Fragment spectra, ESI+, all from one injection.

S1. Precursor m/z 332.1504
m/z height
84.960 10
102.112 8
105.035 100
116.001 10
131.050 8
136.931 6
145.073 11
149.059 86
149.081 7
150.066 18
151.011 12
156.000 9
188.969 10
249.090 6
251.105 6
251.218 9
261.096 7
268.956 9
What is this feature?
Best ion formula, uncertain: C18H22NO5+. A better scan would help confirm this. Much of the strong signal is not assigned to this ion. Observed at 4.8 min.

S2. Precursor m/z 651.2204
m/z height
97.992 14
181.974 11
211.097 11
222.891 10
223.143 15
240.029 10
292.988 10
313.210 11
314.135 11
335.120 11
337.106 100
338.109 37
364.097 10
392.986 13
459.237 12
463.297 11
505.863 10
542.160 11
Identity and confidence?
[2M+Na]+ of C18H18O5; best candidate, uncertain: Diethylene glycol dibenzoate, O=C(OCCOCCOC(=O)c1ccccc1)c1ccccc1. Another ion of the same compound would help confirm this. Observed at 4.9 min.
Annotated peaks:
211.097: C11H15O4+
292.988: C10H6NaO9+

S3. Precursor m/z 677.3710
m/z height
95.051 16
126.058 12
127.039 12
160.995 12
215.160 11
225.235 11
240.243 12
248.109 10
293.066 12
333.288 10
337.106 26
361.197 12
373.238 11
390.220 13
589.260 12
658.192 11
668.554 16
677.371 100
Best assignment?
Best ion formula, uncertain: C31H58NaO14+. Another ion of the same compound would help confirm this. Observed at 6.1 min.

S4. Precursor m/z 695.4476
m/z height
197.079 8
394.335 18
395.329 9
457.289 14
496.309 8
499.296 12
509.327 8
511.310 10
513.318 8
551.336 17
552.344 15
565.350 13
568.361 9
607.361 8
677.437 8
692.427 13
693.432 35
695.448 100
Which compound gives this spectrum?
Precursor loses H2O to 677.437. Observed at 7.8 min.

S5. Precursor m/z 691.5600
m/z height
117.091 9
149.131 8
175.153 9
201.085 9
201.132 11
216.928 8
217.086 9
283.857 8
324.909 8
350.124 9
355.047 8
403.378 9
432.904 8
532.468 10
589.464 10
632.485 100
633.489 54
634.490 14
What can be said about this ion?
Precursor loses C3H9N to 632.485. Observed at 8.7 min.

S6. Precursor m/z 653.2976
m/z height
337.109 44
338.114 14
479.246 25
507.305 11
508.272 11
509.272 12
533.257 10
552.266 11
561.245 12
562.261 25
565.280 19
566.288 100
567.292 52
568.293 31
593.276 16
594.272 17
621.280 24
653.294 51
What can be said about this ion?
C37H41N4O7+; most likely C37H40N4O7 as [M+H]+. No structure assigned. A better scan would help confirm this. Observed at 8.7 min.
Annotated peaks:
507.305: C34H39N2O2+
562.261: C36H36NO5+ loss of CH5N3O2
565.280: C34H37N4O4+ loss of C3H4O3
593.276: C35H37N4O5+ loss of C2H4O2
653.294: precursor
Ranked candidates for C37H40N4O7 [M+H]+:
C=Cc1c(C)c2cc3nc(c4c5nc(cc6[nH]c(cc1[nH]2)c(C)c6CC)C(C)=C5C(=O)OC4(OC)C(=O)OC)C(CCC(=O)OC)C3C: 12%
C=Cc1c(C)c2cc3nc(c(C(=O)C(=O)OC)c4nc(cc5[nH]c(cc1[nH]2)c(C)c5CC)C(C)=C4C(=O)OC)C(CCC(=O)OC)C3C (in silico): 4%
something else: 84%

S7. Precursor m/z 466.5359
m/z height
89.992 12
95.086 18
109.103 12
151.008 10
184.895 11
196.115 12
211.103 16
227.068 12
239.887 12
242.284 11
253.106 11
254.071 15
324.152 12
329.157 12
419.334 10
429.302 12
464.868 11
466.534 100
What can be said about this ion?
Best ion formula, uncertain: C32H68N+. A better scan would help confirm this. Much of the strong signal is not assigned to this ion. Observed at 9.1 min.

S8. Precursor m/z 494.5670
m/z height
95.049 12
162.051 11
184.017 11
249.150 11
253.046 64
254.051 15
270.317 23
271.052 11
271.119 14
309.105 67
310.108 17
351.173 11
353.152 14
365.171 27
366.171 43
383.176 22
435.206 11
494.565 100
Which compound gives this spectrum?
Best ion formula, uncertain: C34H72N+. A better scan would help confirm this. Much of the strong signal is not assigned to this ion. Observed at 9.6 min.

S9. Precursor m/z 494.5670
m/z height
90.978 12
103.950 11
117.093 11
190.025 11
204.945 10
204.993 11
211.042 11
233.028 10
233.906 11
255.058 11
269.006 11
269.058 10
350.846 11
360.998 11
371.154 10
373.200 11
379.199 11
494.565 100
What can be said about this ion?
Best ion formula, uncertain: C34H72N+. A better scan would help confirm this. Much of the strong signal is not assigned to this ion. Observed at 10.2 min.

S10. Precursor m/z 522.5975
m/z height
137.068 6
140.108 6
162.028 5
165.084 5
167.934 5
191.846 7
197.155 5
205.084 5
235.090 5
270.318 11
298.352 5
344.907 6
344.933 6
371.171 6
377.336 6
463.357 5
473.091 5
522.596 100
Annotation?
Best ion formula, uncertain: C36H76N+. Observed at 10.3 min.

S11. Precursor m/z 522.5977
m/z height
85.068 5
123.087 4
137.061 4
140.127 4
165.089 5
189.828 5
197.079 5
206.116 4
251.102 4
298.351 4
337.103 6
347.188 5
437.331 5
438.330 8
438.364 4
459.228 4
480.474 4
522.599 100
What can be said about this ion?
Best ion formula, uncertain: C36H76N+. Observed at 10.3 min.

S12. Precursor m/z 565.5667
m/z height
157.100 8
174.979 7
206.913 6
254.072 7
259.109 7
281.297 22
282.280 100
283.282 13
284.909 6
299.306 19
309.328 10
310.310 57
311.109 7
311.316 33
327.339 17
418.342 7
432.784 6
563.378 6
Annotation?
Best ion formula, uncertain: C36H73N2O2+. Observed at 10.4 min.
Annotated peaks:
281.297: C18H37N2+
282.280: C18H36NO+
299.306: C18H39N2O+
309.328: C20H41N2+
310.310: C20H40NO+
327.339: C20H43N2O+
Ranked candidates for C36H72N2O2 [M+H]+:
N-[2-(hexadecanoylamino)ethyl]octadecanamide, CCCCCCCCCCCCCCCCCC(=O)NCCNC(=O)CCCCCCCCCCCCCCC: 21%
N-[4-(hexadecanoylamino)butyl]hexadecanamide, CCCCCCCCCCCCCCCC(=O)NCCCCNC(=O)CCCCCCCCCCCCCCC: 6%
something else: 73%

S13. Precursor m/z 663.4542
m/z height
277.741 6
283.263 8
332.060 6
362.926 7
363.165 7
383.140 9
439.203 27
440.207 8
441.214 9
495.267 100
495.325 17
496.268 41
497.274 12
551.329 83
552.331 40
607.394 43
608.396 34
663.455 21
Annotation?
Likely Tris(2,4-di-tert-butylphenyl)phosphate, CC(C)(C)c1ccc(OP(=O)(Oc2ccc(C(C)(C)C)cc2C(C)(C)C)Oc2ccc(C(C)(C)C)cc2C(C)(C)C)c(C(C)(C)C)c1 (C42H63O4P, [M+H]+). Observed at 11.1 min.
Annotated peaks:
383.140: C22H24O4P+
439.203: C26H32O4P+
495.267: C30H40O4P+
551.329: C34H48O4P+
607.394: C38H56O4P+ loss of C4H8
663.455: precursor
Ranked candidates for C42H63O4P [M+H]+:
Tris(2,4-di-tert-butylphenyl)phosphate, CC(C)(C)c1ccc(OP(=O)(Oc2ccc(C(C)(C)C)cc2C(C)(C)C)Oc2ccc(C(C)(C)C)cc2C(C)(C)C)c(C(C)(C)C)c1: 80%
something else: 20%

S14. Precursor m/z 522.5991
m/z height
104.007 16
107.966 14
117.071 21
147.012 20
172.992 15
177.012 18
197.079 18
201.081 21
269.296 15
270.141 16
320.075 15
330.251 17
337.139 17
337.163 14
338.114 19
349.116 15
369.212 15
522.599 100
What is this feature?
Best ion formula, uncertain: C36H76N+. A better scan would help confirm this. Much of the strong signal is not assigned to this ion. Observed at 11.6 min.

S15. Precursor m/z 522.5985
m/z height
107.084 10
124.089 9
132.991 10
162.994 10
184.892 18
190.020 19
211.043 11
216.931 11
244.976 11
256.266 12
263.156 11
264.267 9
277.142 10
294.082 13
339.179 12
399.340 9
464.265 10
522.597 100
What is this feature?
Best ion formula, uncertain: C36H76N+. A better scan would help confirm this. Observed at 11.8 min.

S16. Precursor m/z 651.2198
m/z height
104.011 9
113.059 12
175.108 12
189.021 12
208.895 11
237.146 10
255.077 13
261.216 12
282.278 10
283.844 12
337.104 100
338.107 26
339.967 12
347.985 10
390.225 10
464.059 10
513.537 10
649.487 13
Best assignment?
Best ion formula, uncertain: C36H36NaO10+. Observed at 12.1 min.
Annotated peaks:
113.059: C6H9O2+
175.108: C10H16NaO+
237.146: C12H22NaO3+
255.077: C17H12NaO+
337.104: C18H18NaO5+

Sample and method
Organism or sample type: Porites
Acquired on: maXis
Study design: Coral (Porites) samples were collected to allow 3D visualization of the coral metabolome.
Sample: material: coral tissue
Project: 3D Coral Metabolomics
